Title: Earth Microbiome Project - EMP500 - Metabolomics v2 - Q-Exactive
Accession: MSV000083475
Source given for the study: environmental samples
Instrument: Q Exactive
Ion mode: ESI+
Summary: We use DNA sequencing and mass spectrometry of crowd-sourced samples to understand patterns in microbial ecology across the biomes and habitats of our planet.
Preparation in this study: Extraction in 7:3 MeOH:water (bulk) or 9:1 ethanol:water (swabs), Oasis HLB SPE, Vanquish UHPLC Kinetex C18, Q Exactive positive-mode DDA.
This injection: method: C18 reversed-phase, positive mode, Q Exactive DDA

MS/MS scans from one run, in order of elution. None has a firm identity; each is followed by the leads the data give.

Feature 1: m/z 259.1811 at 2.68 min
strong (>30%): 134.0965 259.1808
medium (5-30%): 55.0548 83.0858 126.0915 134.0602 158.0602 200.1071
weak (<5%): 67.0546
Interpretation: Mass differences fit C3H9N to 200.1071. Candidate ion formulas, none certain: C16H23N2O+ (score 0.54, explains 92%). If C16H23N2O+: assigned ions: 200.1071 C13H14NO+, 158.0602 C10H8NO+, 134.0965 C9H12N+, 134.0602 C8H8NO+, 126.0915 C7H12NO+, 83.0858 C6H11+, 67.0546 C5H7+, 55.0548 C4H7+. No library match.

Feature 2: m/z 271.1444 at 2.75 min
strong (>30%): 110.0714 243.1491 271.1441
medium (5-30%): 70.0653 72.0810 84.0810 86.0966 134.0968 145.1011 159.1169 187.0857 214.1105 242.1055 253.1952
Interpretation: Tentative composition C16H19N2O2+. Another ion of the same compound would help confirm this. (p = 0.62).
Peak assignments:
  271.1441 = C16H19N2O2+ precursor
  243.1491 = C15H19N2O+
  242.1055 = C14H14N2O2+•
  214.1105 = C13H14N2O+•
  187.0857 = C11H11N2O+
  159.1169 = C12H15+
  145.1011 = C11H13+
  134.0968 = C9H12N+
  86.0966 = C5H12N+
  84.0810 = C5H10N+
  72.0810 = C4H10N+
  70.0653 = C4H8N+

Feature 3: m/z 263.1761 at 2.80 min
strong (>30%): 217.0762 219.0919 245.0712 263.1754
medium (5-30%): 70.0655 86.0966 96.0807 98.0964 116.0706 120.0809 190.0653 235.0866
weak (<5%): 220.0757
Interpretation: Small ions: 120.0809 C8H10N+, 116.0706 C5H10NO2+, 98.0964 C6H12N+, 96.0807 C6H10N+, 86.0966 C5H12N+, 70.0655 C4H8N+. No confident formula. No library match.
